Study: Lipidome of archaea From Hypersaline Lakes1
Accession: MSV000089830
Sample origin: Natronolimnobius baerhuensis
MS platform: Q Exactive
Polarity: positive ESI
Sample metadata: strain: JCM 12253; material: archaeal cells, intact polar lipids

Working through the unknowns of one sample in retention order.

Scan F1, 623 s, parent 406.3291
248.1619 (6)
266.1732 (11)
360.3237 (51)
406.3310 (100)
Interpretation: Ranked ion formulas (unconfirmed): C20H44N3O5+ 0.10. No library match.

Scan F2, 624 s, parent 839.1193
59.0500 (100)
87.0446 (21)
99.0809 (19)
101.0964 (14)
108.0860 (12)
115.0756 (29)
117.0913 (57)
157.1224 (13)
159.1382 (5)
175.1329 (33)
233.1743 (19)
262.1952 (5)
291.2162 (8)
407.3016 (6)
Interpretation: Low-mass fragments fit 159.1382 C9H19O2+, 117.0913 C6H13O2+, 115.0756 C6H11O2+, 101.0964 C6H13O+, 99.0809 C6H11O+, 87.0446 C4H7O2+. No confident formula. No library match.

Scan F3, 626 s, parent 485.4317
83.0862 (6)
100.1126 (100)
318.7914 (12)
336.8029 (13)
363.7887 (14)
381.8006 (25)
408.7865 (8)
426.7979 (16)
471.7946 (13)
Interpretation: Best ion formula, uncertain: C28H57N2O4+.
Annotated peaks: 83.0862: C6H11+; 100.1126: C6H14N+

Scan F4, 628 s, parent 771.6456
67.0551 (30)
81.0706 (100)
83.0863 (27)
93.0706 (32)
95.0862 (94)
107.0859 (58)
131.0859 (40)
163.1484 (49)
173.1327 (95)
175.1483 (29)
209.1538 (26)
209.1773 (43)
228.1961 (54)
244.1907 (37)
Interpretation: Low-mass fragments fit 173.1327 C13H17+, 163.1484 C12H19+, 131.0859 C10H11+, 107.0859 C8H11+, 95.0862 C7H11+, 93.0706 C7H9+, 83.0863 C6H11+, 81.0706 C6H9+, 67.0551 C5H7+. No confident formula. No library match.

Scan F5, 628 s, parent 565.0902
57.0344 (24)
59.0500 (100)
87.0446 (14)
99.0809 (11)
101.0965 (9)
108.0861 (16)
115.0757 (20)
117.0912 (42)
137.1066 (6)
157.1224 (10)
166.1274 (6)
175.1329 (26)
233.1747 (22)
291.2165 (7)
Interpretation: Low-mass fragments fit 117.0912 C6H13O2+, 115.0757 C6H11O2+, 101.0965 C6H13O+, 99.0809 C6H11O+, 87.0446 C4H7O2+. No confident formula. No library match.

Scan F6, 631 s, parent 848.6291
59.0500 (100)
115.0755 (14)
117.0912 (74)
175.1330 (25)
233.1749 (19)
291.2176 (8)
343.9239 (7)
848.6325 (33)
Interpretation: [M+NH4]+ of C42H86O15; a weak lead is CC(O)COC(C)COC(C)COC(C)COC(C)COC(C)COC(C)COC(C)COC(C)COC(C)COC(C)COC(C)COC(C)COC(C)CO or something close to it. Likely class: Organooxygen compounds.
Annotated peaks: 59.0500: C3H7O+; 115.0755: C6H11O2+; 117.0912: C6H13O2+; 175.1330: C9H19O3+; 233.1749: C12H25O4+; 291.2176: C15H31O5+; 848.6325: C42H90NO15+ precursor
Structure candidates for C42H86O15 [M+NH4]+, most likely first: CC(O)COC(C)COC(C)COC(C)COC(C)COC(C)COC(C)COC(C)COC(C)COC(C)COC(C)COC(C)COC(C)COC(C)CO, p=47%; none of these, p=53%

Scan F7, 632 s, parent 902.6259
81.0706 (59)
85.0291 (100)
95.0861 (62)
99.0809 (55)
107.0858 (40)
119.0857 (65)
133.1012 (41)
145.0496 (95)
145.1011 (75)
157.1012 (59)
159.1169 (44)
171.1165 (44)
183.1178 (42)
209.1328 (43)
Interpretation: Low-mass fragments fit 159.1169 C12H15+, 133.1012 C10H13+, 119.0857 C9H11+, 107.0858 C8H11+, 99.0809 C6H11O+, 95.0861 C7H11+, 85.0291 C4H5O2+, 81.0706 C6H9+. No confident formula. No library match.

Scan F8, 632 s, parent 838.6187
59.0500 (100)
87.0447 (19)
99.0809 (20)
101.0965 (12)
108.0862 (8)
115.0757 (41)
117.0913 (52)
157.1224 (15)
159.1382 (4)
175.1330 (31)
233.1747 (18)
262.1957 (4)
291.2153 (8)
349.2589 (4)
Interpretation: Low-mass fragments fit 117.0913 C6H13O2+, 115.0757 C6H11O2+, 101.0965 C6H13O+, 99.0809 C6H11O+, 87.0447 C4H7O2+. No confident formula. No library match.

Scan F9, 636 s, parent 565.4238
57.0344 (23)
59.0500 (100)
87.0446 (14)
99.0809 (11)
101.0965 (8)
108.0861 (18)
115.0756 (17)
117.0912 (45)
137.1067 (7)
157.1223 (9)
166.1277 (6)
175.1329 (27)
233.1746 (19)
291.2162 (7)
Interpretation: Low-mass fragments fit 117.0912 C6H13O2+, 115.0756 C6H11O2+, 101.0965 C6H13O+, 99.0809 C6H11O+, 87.0446 C4H7O2+. No confident formula. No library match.

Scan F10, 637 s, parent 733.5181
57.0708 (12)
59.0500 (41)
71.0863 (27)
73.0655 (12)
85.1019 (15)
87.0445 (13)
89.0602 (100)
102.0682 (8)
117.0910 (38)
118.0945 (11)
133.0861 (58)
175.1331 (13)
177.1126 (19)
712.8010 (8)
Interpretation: Low-mass fragments fit 133.0861 C6H13O3+, 117.0910 C6H13O2+, 89.0602 C4H9O2+, 87.0445 C4H7O2+, 85.1019 C6H13+, 73.0655 C4H9O+, 71.0863 C5H11+. No confident formula. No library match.

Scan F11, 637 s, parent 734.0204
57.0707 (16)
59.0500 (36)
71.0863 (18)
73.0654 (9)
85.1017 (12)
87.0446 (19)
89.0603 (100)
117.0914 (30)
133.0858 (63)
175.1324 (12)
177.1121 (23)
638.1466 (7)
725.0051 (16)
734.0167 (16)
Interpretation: Low-mass fragments fit 117.0914 C6H13O2+, 89.0603 C4H9O2+, 87.0446 C4H7O2+, 85.1017 C6H13+, 73.0654 C4H9O+, 71.0863 C5H11+. No confident formula. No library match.

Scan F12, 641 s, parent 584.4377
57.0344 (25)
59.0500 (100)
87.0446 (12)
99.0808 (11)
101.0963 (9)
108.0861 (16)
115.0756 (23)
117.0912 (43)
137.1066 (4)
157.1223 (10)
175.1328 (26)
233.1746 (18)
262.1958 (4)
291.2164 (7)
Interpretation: Best ion formula, uncertain: C29H62NO10+. The call may need more than this one scan.
Annotated peaks: 57.0344: C3H5O+; 59.0500: C3H7O+; 87.0446: C4H7O2+; 99.0808: C6H11O+; 101.0963: C6H13O+; 115.0756: C6H11O2+; 117.0912: C6H13O2+; 157.1223: C9H17O2+; 175.1328: C9H19O3+

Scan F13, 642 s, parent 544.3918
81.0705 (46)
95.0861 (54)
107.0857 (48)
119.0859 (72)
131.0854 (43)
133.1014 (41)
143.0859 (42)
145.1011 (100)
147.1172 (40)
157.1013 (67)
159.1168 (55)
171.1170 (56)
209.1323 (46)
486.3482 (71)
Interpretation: Low-mass fragments fit 171.1170 C13H15+, 157.1013 C12H13+, 147.1172 C11H15+, 143.0859 C11H11+, 133.1014 C10H13+, 119.0859 C9H11+, 107.0857 C8H11+, 95.0861 C7H11+, 81.0705 C6H9+. No confident formula. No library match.

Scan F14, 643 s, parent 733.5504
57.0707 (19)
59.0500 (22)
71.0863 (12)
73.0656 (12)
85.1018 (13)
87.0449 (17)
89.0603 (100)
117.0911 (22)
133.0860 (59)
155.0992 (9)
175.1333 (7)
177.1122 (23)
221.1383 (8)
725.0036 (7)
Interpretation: Likely PPG (12), CC(O)COC(C)COC(C)COC(C)COC(C)COC(C)COC(C)COC(C)COC(C)COC(C)COC(C)COC(C)CO (C36H74O13, [M+NH4]+). Likely class: Organooxygen compounds. What was isolated is the M+1 isotope of that ion.

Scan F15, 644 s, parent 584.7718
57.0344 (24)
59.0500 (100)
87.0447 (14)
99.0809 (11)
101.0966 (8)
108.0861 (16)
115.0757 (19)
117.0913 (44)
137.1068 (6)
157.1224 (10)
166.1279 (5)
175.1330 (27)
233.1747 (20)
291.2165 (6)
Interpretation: Low-mass fragments fit 117.0913 C6H13O2+, 115.0757 C6H11O2+, 101.0966 C6H13O+, 99.0809 C6H11O+, 87.0447 C4H7O2+. No confident formula. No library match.
